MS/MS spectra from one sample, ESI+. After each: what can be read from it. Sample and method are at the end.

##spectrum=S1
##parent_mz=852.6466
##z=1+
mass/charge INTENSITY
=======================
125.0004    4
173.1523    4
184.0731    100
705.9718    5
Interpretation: Likely formula C49H90NO8P ([M+H]+, ion C49H91NO8P+). Class: Glycerophospholipids. Estimated probability 0.88. Observed at 966 s. Energy setting: 30.
Annotated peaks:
- 184.0731: C5H15NO4P+
- 173.1523: C10H21O2+
- 125.0004: C2H6O4P+

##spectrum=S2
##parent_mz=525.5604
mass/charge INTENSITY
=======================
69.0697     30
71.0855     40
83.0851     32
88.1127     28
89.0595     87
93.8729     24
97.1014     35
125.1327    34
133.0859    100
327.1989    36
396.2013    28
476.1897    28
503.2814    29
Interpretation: Low-mass fragments fit 133.0859 C6H13O3+, 125.1327 C9H17+, 97.1014 C7H13+, 89.0595 C4H9O2+, 83.0851 C6H11+, 71.0855 C5H11+, 69.0697 C5H9+. Often a marker: 133.0859 (polyethylene glycol unit), 89.0595 (polyethylene glycol unit); isomers are possible. No formula scored well. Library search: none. Observed at 966 s. Energy setting: 30.

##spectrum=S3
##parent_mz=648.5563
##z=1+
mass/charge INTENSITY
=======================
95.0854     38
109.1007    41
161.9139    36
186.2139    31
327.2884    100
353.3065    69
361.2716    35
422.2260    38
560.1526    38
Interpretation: Ion formula probably C40H74NO5+. Estimated probability 0.75. Observed at 967 s. Energy setting: 30.
Annotated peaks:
- 353.3065: C25H39N+•
- 327.2884: C20H39O3+
- 109.1007: C8H13+
- 95.0854: C7H11+

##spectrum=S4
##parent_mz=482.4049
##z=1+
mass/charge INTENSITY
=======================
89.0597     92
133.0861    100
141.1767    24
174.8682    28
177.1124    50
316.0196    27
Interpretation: Likely formula C25H52O7 ([M+NH4]+, ion C25H56NO7+). Estimated probability 0.83. Observed at 968 s. Energy setting: 30.
Ranked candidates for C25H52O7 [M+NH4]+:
- CCCCCCCCCCCCCOCCOCCOCCOCCOCCOCCO: 0.27
- CCCCCCCCCCCC(C)OCCOCCOCCOCCOCCOCCO (in silico): 0.08
- something else: 0.65

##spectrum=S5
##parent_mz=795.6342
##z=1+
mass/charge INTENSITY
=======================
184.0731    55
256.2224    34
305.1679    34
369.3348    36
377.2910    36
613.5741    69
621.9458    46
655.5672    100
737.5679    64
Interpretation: Likely formula C44H89N2O6P ([M+Na]+, ion C44H89N2NaO6P+). A better scan would help confirm this. Estimated probability 0.88. Observed at 967 s. Energy setting: 30.
Annotated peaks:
- 369.3348: C23H45O3+

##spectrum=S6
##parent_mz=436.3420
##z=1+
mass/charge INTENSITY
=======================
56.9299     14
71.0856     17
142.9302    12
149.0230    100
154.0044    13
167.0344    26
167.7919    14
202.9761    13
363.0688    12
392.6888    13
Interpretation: Likely formula C26H42O4 ([M+NH4]+, ion C26H46NO4+). Class: Benzene and substituted derivatives. A better scan would help confirm this. Estimated probability 0.90. Observed at 967 s. Energy setting: 30.
Annotated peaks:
- 167.0344: C8H7O4+
- 149.0230: C8H5O3+
- 71.0856: C5H11+

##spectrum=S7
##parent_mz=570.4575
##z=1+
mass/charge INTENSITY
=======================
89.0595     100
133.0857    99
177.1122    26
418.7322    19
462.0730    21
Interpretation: Tentatively CCCCCCCCCCCCCOCCOCCOCCOCCOCCOCCOCCOCCO or a related isomer (C29H60O9, [M+NH4]+). A better scan would help confirm this. Estimated probability 0.50. Observed at 966 s. Energy setting: 30.
Annotated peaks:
- 177.1122: C8H17O4+
- 133.0857: C6H13O3+
- 89.0595: C4H9O2+

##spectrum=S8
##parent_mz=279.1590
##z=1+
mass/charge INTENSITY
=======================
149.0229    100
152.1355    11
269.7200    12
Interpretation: Likely formula C16H22O4 ([M+H]+, ion C16H23O4+). Estimated probability 0.71. Observed at 967 s. Energy setting: 30.
Annotated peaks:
- 149.0229: C8H5O3+
Ranked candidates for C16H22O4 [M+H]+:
- Dibutyl phthalate, CCCCOC(=O)c1ccccc1C(=O)OCCCC: 0.26
- Octyl hydrogen phthalate, CCCCCCCCOC(=O)c1ccccc1C(=O)O: 0.05
- Diisobutyl phthalate, CC(C)COC(=O)c1ccccc1C(=O)OCC(C)C: 0.04
- MEHP, CCCCC(CC)COC(=O)c1ccccc1C(=O)O: 0.03
- something else: 0.62

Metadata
Organism: Caenorhabditis elegans
Mass spectrometer: Thermo Orbitrap ID-X Tribrid
Study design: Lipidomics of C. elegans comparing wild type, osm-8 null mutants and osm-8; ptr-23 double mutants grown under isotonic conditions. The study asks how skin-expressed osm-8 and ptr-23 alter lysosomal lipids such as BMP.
Time: day 1 adult
Medium: NGM plates with OP50, 51 mM NaCl
Method: positive mode lipidomics, C18
Genotype: wild type
Material: whole worms (day 1 adults)
Title: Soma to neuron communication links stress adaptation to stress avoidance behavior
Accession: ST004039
